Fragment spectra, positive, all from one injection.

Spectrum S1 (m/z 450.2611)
small	110.071 [C5H8N3+] 129.115 147.043 150.090 [C9H12NO+] 156.081 [C11H10N+] 160.075 [C10H10NO+] 215.024 245.188 273.160 [C16H21N2O2+ loss of C7H15NO4] 287.201 404.290
medium	121.065 [C8H9O+] 128.106 [C7H14NO+] 136.077 [C8H10NO+] 149.060 [C9H9O2+] 179.088 291.171 [C16H23N2O3+ loss of C7H13NO3]
large	178.087 [C10H12NO2+]
Interpretation: Likely formula C23H35N3O6 ([M+H]+, ion C23H36N3O6+). Observed at 4.2 min.

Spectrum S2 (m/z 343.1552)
small	106.037 145.101 165.082
medium	164.079
large	105.034 [C7H5O+] 163.076 [C10H11O2+ loss of C10H12O3]
Interpretation: [M+H]+ of C20H22O5; best candidate, uncertain: Di(propylene glycol) dibenzoate, CC(COCC(C)OC(=O)c1ccccc1)OC(=O)c1ccccc1. Class: Benzene and substituted derivatives. Observed at 4.6 min.
Ranked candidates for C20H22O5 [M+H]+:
- 61% Di(propylene glycol) dibenzoate, CC(COCC(C)OC(=O)c1ccccc1)OC(=O)c1ccccc1
- 11% 2-(2-benzoyloxypropoxy)propyl benzoate, CC(COC(=O)c1ccccc1)OCC(C)OC(=O)c1ccccc1
- 10% 3-(3-benzoyloxypropoxy)propyl benzoate, O=C(OCCCOCCCOC(=O)c1ccccc1)c1ccccc1
- 9% 2-(1-benzoyloxypropan-2-yloxy)propyl benzoate, CC(COC(=O)c1ccccc1)OC(C)COC(=O)c1ccccc1
- 9% none of these

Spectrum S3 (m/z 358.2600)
small	67.056 79.056 82.075 85.065 129.080 145.050 [C6H9O4+] 145.104 156.147 162.114 179.143 299.184 [C16H27O5+ loss of C3H9N]
medium	85.030 [C4H5O2+] 96.090 105.035 [C7H5O+] 138.137 144.102 [C7H14NO2+] 163.077 [C10H11O2+ loss of C9H25NO3]
large	81.071 [C6H9+] 95.086 [C7H11+] 137.133 [C10H17+] 155.144 [C10H19O+] 358.260 [C19H36NO5+ (precursor)]
Interpretation: Likely formula C19H35NO5 ([M+H]+, ion C19H36NO5+). Observed at 4.7 min.

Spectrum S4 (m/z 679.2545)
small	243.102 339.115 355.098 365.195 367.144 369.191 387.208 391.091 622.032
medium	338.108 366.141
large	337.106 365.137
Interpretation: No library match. Tentative formulas, best first: C40H39O10+ 0.16. Observed at 4.7 min.

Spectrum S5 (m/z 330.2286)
small	67.056 [C5H7+] 81.072 83.087 85.028 95.050 106.038 110.105 144.103 [C7H14NO2+ loss of C10H18O3] 145.050 150.063 227.117 240.090 241.098 255.113 271.155 283.104
medium	105.034 [C7H5O+] 127.112 [C8H15O+] 330.228 [C17H32NO5+ (precursor)]
large	109.102 [C8H13+] 149.060 [C9H9O2+ loss of C8H23NO3]
Interpretation: Tentative composition C17H32NO5+. A better scan would help confirm this. Observed at 3.9 min.

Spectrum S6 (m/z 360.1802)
small	85.030 [C4H5O2+] 106.038 259.083
medium	164.080
large	105.034 [C7H5O+] 163.076 [C10H11O2+ loss of C10H15NO3]
Interpretation: [M+NH4]+ of C20H22O5; best candidate, uncertain: Di(propylene glycol) dibenzoate, CC(COCC(C)OC(=O)c1ccccc1)OC(=O)c1ccccc1. Class: Benzene and substituted derivatives. Observed at 4.1 min.
Ranked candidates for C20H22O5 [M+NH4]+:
- 63% Di(propylene glycol) dibenzoate, CC(COCC(C)OC(=O)c1ccccc1)OC(=O)c1ccccc1
- 14% 2-(2-benzoyloxypropoxy)propyl benzoate, CC(COC(=O)c1ccccc1)OCC(C)OC(=O)c1ccccc1
- 6% 2-(1-benzoyloxypropan-2-yloxy)propyl benzoate, CC(COC(=O)c1ccccc1)OC(C)COC(=O)c1ccccc1
- 4% 3-(3-benzoyloxypropoxy)propyl benzoate, O=C(OCCCOCCCOC(=O)c1ccccc1)c1ccccc1
- 13% none of these

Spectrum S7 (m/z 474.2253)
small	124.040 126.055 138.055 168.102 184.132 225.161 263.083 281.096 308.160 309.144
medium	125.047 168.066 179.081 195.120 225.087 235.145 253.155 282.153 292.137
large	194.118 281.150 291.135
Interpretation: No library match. Tentative formulas, best first: C24H32N3O7+ 0.20. Observed at 4.8 min.

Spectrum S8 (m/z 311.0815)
small	93.055 109.048 110.060 120.056 125.059 126.066 127.051 141.053 155.069 157.015 157.080 158.008 173.058 218.023 [C6H8N3O4S+ (*S(=O)(=O)Nc1cc(OC)nc(OC)n1)] 230.080
medium	92.050 [C6H6N+ (*c1ccc(N)cc1)] 154.062 [C6H8N3O2+ (*Nc1cc(OC)nc(OC)n1)] 245.103 [C12H13N4O2+ loss of H2O2S] 311.081 [C12H15N4O4S+ (precursor)]
large	108.045 [C6H6NO+] 156.012 [C6H6NO2S+ (*S(=O)(=O)c1ccc(N)cc1)] 156.077 [C6H10N3O2+ (*Nc1cc(OC)nc(OC)n1)]
Interpretation: Likely Sulfadimethoxine, COc1cc(NS(=O)(=O)c2ccc(N)cc2)nc(OC)n1 (C12H14N4O4S, [M+H]+). Class: Benzene and substituted derivatives. Observed at 3.9 min.
Ranked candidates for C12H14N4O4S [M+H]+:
- 79% Sulfadimethoxine, COc1cc(NS(=O)(=O)c2ccc(N)cc2)nc(OC)n1
- 9% sulphamoprine, COc1cc(OC)nc(NS(=O)(=O)c2ccc(N)cc2)n1
- 5% Sulfadoxine, COc1ncnc(NS(=O)(=O)c2ccc(N)cc2)c1OC
- 7% none of these

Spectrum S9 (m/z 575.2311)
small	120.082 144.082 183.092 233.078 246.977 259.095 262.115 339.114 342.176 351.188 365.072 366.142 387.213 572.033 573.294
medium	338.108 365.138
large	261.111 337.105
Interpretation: Tentative composition C31H36NaO9+. Observed at 4.7 min.

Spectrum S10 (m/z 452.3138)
small	121.101 [C9H13+] 149.057 [C4H9N2O4+] 215.030 408.326 [C23H42N3O3+ loss of CO2]
medium	110.071 [C5H8N3+] 156.077 [C6H10N3O2+] 247.168 355.266 406.310 [C23H40N3O3+ loss of CH2O2] 407.304
large	452.314 [C24H42N3O5+ (precursor)]
Interpretation: Likely formula C24H41N3O5 ([M+H]+, ion C24H42N3O5+). Class: Carboxylic acids and derivatives. Observed at 4.4 min.
Ranked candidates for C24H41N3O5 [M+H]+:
- 12% O=C(O)CCCCCCCCCCCCCCCCC(=O)NC(Cc1cnc[nH]1)C(=O)O (in silico)
- 4% O=C(CCCCCCCC1OC1CCCCCCCCO)NC(Cc1cnc[nH]1)C(=O)O (in silico)
- 84% none of these

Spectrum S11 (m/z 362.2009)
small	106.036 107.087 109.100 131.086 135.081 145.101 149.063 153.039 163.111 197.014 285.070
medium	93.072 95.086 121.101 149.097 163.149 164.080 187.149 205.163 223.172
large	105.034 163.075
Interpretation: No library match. Tentative formulas, best first: C17H32NO5S+ 0.27. Fragments with one fitting formula: 107.087 C8H11+, 95.086 C7H11+, 93.072 C7H9+. Observed at 4.0 min.

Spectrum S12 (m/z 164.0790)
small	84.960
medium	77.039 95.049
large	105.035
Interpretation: Likely formula C10H10O2 ([M+H]+, ion C10H11O2+). The selected precursor is its M+1 isotope peak. Observed at 4.6 min.

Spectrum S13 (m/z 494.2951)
small	209.130 215.016 231.170 299.139 398.343 [C27H44NO+ loss of O4S] 414.250
medium	397.330 415.338 416.345 494.295 [C27H44NO5S+ (precursor)]
large	396.326 [C27H42NO+ loss of H2O4S] 414.337 [C27H44NO2+ loss of SO3]
Interpretation: Likely formula C27H43NO5S ([M+H]+, ion C27H44NO5S+). Observed at 4.2 min.

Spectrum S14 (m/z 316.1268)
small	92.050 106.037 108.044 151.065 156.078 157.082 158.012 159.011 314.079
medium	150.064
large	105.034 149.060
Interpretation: Likely Diethylene glycol dibenzoate, O=C(OCCOCCOC(=O)c1ccccc1)c1ccccc1 (C18H18O5, [M+H]+). The selected precursor is its M+1 isotope peak. Observed at 3.9 min.

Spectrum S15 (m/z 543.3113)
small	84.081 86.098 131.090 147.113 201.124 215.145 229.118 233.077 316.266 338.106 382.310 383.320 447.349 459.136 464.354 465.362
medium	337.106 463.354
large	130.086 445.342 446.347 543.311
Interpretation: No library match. Tentative formulas, best first: C27H47N2O7S+ 0.21. Fragments with one fitting formula: 84.081 C5H10N+. Observed at 3.6 min.

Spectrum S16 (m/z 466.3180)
medium	121.065 [C8H9O+] 147.118 [C11H15+] 161.133 [C12H17+] 177.128 [C12H17O+] 180.101 [C10H14NO2+] 199.150 [C15H19+] 213.161 285.124 304.119 338.260 343.132 391.151 413.290 451.180
large	159.117 [C12H15+] 261.113 319.243 [C24H31+ loss of C2H13NO6] 337.254 [C24H33O+ loss of C2H11NO5] 355.266 [C24H35O2+ loss of C2H9NO4] 406.179 412.288 [C26H38NO3+ loss of 3 H2O] 430.297 [C26H40NO4+ loss of 2 H2O]
Interpretation: [M+H]+ of C26H43NO6; probably glycohyocholic acid, CC(CCC(=O)NCC(=O)O)C1CCC2C3C(O)C(O)C4CC(O)CCC4(C)C3CCC12C or a near isomer. Class: Steroids and steroid derivatives. Observed at 4.6 min.
Ranked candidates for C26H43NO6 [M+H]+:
- 22% glycohyocholic acid, CC(CCC(=O)NCC(=O)O)C1CCC2C3C(O)C(O)C4CC(O)CCC4(C)C3CCC12C
- 10% CC(CCC(=O)NCC(=O)O)C1CCC2C3CC(O)C4CC(O)CCC4(C)C3CC(O)C12C
- 5% CC(CCC(=O)NCC(=O)O)C1CCC2C3(O)CCC4CC(O)CCC4(C)C3CC(O)C12C
- 4% CC12CCC3C(CCC4CCC(O)C(O)C43C)C1CCC2C(CO)CCC(=O)NCC(=O)O
- 4% CC(CCC(=O)NCC(=O)O)C1CCC2C3CC(O)C4(O)CC(O)CCC4(C)C3CCC12C
- 55% none of these

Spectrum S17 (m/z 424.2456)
small	140.071 [C7H10NO2+] 162.980 210.185 [C13H24NO+] 223.145 [C12H19N2O2+] 240.143 308.206 331.959 353.955 413.979 421.256
medium	131.001 149.011 167.023 180.990 195.121 196.133 [C11H18NO2+] 239.138 [C12H19N2O3+ loss of C9H15NO3] 251.211 [C15H27N2O+ loss of C6H7NO5] 280.208 [C20H26N+ loss of CH8N2O6]
large	194.118 [C11H16NO2+] 279.208 [C16H27N2O2+ loss of C5H7NO4] 307.201 [C17H27N2O3+ loss of C4H7NO3]
Interpretation: Tentative composition C21H34N3O6+. Another ion of the same compound would help confirm this. Observed at 4.8 min.

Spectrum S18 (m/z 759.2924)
small	298.127 299.139 473.155 741.283
medium	297.125 [C17H17N2O3+] 585.264 759.291 [C39H43N4O12+ (precursor)]
large	583.258 [C33H35N4O6+ loss of C6H8O6] 584.261
Interpretation: Likely formula C39H42N4O12 ([M+H]+, ion C39H43N4O12+). Class: Tetrapyrroles and derivatives. A better scan would help confirm this. Observed at 4.8 min.

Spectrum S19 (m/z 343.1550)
small	106.035 107.042 120.081 255.117
medium	164.078
large	105.034 [C7H5O+] 163.075 [C10H11O2+ loss of C10H12O3]
Interpretation: [M+H]+ of C20H22O5; best candidate, uncertain: Di(propylene glycol) dibenzoate, CC(COCC(C)OC(=O)c1ccccc1)OC(=O)c1ccccc1. Class: Benzene and substituted derivatives. Observed at 4.1 min.
Ranked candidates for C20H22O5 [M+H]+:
- 61% Di(propylene glycol) dibenzoate, CC(COCC(C)OC(=O)c1ccccc1)OC(=O)c1ccccc1
- 11% 2-(2-benzoyloxypropoxy)propyl benzoate, CC(COC(=O)c1ccccc1)OCC(C)OC(=O)c1ccccc1
- 10% 3-(3-benzoyloxypropoxy)propyl benzoate, O=C(OCCCOCCCOC(=O)c1ccccc1)c1ccccc1
- 9% 2-(1-benzoyloxypropan-2-yloxy)propyl benzoate, CC(COC(=O)c1ccccc1)OC(C)COC(=O)c1ccccc1
- 9% none of these

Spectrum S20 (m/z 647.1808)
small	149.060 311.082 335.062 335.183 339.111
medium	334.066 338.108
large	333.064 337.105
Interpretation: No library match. Tentative formulas, best first: C27H35O18+ 0.31; C34H31O13+ 0.12. Observed at 3.9 min.

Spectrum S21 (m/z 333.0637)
small	106.038 109.102 110.106 241.099 255.116 283.113 333.063 [C12H14N4NaO4S+ (precursor)]
medium	105.034 [C7H5O+] 150.063
large	149.060 [C9H9O2+ loss of C3H5N4NaO2S]
Interpretation: Likely Sulfadimethoxine, COc1cc(NS(=O)(=O)c2ccc(N)cc2)nc(OC)n1 (C12H14N4O4S, [M+Na]+). Class: Benzene and substituted derivatives. Another ion of the same compound would help confirm this. Observed at 3.9 min.

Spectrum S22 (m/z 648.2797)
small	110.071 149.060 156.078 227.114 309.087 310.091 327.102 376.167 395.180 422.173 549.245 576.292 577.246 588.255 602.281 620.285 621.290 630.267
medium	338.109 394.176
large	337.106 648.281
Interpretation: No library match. Tentative formulas, best first: C36H42NO10+ 0.39; C31H42N3O12+ 0.15. Observed at 4.4 min.

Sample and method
Organism: Homo sapiens
MS platform: maXis
Preparation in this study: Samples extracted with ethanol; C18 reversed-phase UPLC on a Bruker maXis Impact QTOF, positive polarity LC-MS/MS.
Method: C18 RP-UPLC maXis Impact positive mode
Material: feces
Clinical group: healthy late preterm infant
